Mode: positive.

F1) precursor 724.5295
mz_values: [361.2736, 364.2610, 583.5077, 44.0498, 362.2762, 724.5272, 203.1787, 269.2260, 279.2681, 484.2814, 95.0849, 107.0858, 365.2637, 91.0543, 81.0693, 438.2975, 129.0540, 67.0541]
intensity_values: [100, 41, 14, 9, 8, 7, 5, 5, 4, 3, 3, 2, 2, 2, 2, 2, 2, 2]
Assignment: A weak lead: PE O-36:5, C41H74NO7P, [M+H]+.
Peak assignments: m/z 44.0498 C2H6N+; m/z 203.1787 C15H23+; m/z 269.2260 C20H29+; m/z 279.2681 C19H35O+; m/z 361.2736 C23H37O3+; m/z 364.2610 C18H39NO4P+; m/z 583.5077 C39H67O3+ loss of C2H8NO4P; m/z 724.5272 C41H75NO7P+ precursor

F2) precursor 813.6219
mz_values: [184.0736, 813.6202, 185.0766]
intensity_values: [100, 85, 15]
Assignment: Likely the lipid PC 38:3 (C46H86NO8P, [M+H]+). The selected precursor is its M+1 isotope peak.

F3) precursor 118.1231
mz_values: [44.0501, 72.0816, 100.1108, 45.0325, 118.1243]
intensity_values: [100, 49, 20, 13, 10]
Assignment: [M+H]+ of C6H15NO, probably N,N-Diethylethanolamine, CCN(CC)CCO. Likely class: Organonitrogen compounds.
Structure candidates for C6H15NO [M+H]+, most likely first: N,N-Diethylethanolamine, CCN(CC)CCO (0.87); other (0.13)
Peak assignments: m/z 44.0501 C2H6N+ loss of C4H10O; m/z 45.0325 C2H5O+ loss of C4H11N; m/z 72.0816 C4H10N+ loss of C2H6O

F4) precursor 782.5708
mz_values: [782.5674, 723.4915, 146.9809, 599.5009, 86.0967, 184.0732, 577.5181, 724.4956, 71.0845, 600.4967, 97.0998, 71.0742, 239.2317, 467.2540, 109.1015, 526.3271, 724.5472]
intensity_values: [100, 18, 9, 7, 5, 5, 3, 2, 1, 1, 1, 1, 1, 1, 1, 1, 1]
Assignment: Likely the lipid PC 34:1 (C42H82NO8P, [M+Na]+).
Peak assignments: m/z 86.0967 C5H12N+; m/z 146.9809 C2H5NaO4P+; m/z 467.2540 C23H41NaO6P+; m/z 600.4967 C36H67NNaO4+ loss of C6H15O4P; m/z 723.4915 C39H73NaO8P+ loss of C3H9N; m/z 782.5674 C42H82NNaO8P+ precursor

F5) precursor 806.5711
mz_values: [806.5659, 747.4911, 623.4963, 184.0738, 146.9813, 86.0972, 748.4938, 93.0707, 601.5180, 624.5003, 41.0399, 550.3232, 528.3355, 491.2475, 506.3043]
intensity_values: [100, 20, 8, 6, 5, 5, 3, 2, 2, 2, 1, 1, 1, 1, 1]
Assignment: Likely the lipid PC 36:3 (C44H82NO8P, [M+Na]+).
Peak assignments: m/z 86.0972 C5H12N+; m/z 93.0707 C7H9+; m/z 146.9813 C2H5NaO4P+; m/z 747.4911 C41H73NaO8P+ loss of C3H9N; m/z 806.5659 C44H82NNaO8P+ precursor

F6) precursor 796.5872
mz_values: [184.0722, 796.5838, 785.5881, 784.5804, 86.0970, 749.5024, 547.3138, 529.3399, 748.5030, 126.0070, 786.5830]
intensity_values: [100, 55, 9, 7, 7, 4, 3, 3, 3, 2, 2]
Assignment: Composition C45H83NO8P+; not identified further. A better scan would help confirm this.
Peak assignments: m/z 86.0970 C5H12N+; m/z 184.0722 C9H12O4+•; m/z 796.5838 C45H83NO8P+ precursor

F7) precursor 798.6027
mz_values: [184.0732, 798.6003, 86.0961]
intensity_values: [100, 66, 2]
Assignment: Ion formula probably C45H85NO8P+.
Peak assignments: m/z 184.0732 C5H15NO4P+; m/z 798.6003 C45H85NO8P+ precursor

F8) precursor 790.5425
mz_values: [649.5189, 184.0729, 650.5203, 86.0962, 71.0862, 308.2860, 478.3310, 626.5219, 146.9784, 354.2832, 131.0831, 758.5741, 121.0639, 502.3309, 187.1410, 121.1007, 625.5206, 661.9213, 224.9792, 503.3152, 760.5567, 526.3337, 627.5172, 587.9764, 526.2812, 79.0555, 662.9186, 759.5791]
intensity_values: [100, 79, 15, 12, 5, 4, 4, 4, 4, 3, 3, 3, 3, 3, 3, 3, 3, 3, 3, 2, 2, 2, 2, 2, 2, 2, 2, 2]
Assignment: Ion formula probably C45H77NO8P+. Likely class: Glycerophospholipids.
Peak assignments: m/z 71.0862 C5H11+; m/z 86.0962 C5H12N+; m/z 184.0729 C5H15NO4P+; m/z 649.5189 C43H69O4+ loss of C2H8NO4P

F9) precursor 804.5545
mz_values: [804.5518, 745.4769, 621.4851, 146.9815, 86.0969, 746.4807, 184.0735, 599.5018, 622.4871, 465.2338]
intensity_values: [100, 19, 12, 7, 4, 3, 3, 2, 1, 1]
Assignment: Ion C44H80NNaO8P+, likely [M+Na]+ of C44H80NO8P; structure open. Likely class: Glycerophospholipids.
Peak assignments: m/z 86.0969 C5H12N+; m/z 146.9815 C2H5NaO4P+; m/z 745.4769 C41H71NaO8P+ loss of C3H9N; m/z 804.5518 C44H80NNaO8P+ precursor

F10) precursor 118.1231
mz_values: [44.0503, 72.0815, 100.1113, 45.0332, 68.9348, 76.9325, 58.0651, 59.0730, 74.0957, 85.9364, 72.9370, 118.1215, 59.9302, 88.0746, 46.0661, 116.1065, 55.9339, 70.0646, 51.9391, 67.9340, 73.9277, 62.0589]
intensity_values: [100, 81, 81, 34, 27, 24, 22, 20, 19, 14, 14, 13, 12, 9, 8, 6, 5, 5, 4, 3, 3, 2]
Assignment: [M+H]+ of C6H15NO; best candidate, uncertain: N,N-Diethylethanolamine, CCN(CC)CCO. The call may need more than this one scan.
Structure candidates for C6H15NO [M+H]+, most likely first: N,N-Diethylethanolamine, CCN(CC)CCO (0.55); other (0.45)
Peak assignments: m/z 44.0503 C2H6N+ loss of C4H10O; m/z 45.0332 C2H5O+ loss of C4H11N; m/z 58.0651 C3H8N+ loss of C3H8O; m/z 70.0646 C4H8N+ loss of C2H8O; m/z 72.0815 C4H10N+ loss of C2H6O; m/z 74.0957 C4H12N+ loss of C2H4O; m/z 100.1113 C6H14N+ loss of H2O; m/z 118.1215 C6H16NO+ precursor

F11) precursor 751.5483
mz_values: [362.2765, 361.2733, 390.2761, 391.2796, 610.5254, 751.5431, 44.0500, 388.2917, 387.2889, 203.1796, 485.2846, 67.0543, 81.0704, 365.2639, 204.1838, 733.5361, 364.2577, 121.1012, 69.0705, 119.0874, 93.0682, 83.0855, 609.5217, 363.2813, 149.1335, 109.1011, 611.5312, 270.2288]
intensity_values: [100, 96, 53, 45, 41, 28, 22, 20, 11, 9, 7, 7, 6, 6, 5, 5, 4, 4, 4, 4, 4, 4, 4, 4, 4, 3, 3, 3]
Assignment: Ion formula probably C43H77NO7P+. Likely class: Glycerophospholipids. The selected precursor is its M+1 isotope peak.

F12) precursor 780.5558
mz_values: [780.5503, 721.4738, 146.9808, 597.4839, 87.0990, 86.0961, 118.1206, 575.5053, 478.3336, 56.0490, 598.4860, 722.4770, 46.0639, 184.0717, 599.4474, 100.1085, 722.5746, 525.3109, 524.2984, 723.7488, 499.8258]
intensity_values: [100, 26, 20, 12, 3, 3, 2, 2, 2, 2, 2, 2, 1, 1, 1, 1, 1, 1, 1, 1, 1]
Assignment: Ion C42H80NNaO8P+, likely [M+Na]+ of C42H80NO8P; structure open. Likely class: Glycerophospholipids. A better scan would help confirm this.
Peak assignments: m/z 56.0490 C3H6N+; m/z 86.0961 C5H12N+; m/z 146.9808 C2H5NaO4P+; m/z 721.4738 C39H71NaO8P+ loss of C3H9N; m/z 780.5503 C42H80NNaO8P+ precursor

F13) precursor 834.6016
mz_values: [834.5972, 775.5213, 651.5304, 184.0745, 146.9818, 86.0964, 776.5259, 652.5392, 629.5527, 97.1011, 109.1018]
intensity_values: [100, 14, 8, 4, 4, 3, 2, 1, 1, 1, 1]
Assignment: Ion formula probably C46H86NNaO8P+.
Peak assignments: m/z 86.0964 C5H12N+; m/z 97.1011 C7H13+; m/z 146.9818 C2H5NaO4P+; m/z 775.5213 C43H77NaO8P+ loss of C3H9N; m/z 834.5972 C46H86NNaO8P+ precursor

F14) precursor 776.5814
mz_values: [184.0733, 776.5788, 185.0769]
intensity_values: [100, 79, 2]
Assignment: Likely the lipid PC 34:1;O (C42H82NO9P, [M+H]+).
Peak assignments: m/z 184.0733 C5H15NO4P+; m/z 776.5788 C42H83NO9P+ precursor

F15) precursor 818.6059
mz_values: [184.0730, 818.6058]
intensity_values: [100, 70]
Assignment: Ion C48H85NO7P+, likely [M+H]+ of C48H84NO7P; structure open. Likely class: Glycerophospholipids.
Peak assignments: m/z 184.0730 C5H15NO4P+; m/z 818.6058 C48H85NO7P+ precursor

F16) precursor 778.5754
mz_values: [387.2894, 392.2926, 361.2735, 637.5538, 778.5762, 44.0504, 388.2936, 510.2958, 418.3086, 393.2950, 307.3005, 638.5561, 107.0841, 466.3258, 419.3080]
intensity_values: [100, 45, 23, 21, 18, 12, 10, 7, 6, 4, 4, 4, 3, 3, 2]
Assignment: A weak lead: PE O-40:6, C45H80NO7P, [M+H]+.
Peak assignments: m/z 44.0504 C2H6N+; m/z 361.2735 C23H37O3+; m/z 387.2894 C25H39O3+; m/z 510.2958 C27H45NO6P+; m/z 778.5762 C45H81NO7P+ precursor

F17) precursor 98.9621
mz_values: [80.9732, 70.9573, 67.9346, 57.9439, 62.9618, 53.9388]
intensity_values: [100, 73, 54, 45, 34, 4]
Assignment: Reads as inorganic or metal-containing ion.

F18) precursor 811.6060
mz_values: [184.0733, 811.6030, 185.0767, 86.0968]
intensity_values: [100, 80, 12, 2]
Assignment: [M+H]+ of PC 38:4, C46H84NO8P. The selected precursor is its M+1 isotope peak.

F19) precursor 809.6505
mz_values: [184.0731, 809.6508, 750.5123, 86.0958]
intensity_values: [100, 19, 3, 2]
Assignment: Ion C47H90N2O6P+, likely [M+H]+ of C47H89N2O6P; structure open.
Peak assignments: m/z 184.0731 C5H15NO4P+; m/z 809.6508 C47H90N2O6P+ precursor

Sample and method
Species: Homo sapiens
Mass spectrometer: 6545 Q-TOF LC/MS
Dose: 30 uL injection
Data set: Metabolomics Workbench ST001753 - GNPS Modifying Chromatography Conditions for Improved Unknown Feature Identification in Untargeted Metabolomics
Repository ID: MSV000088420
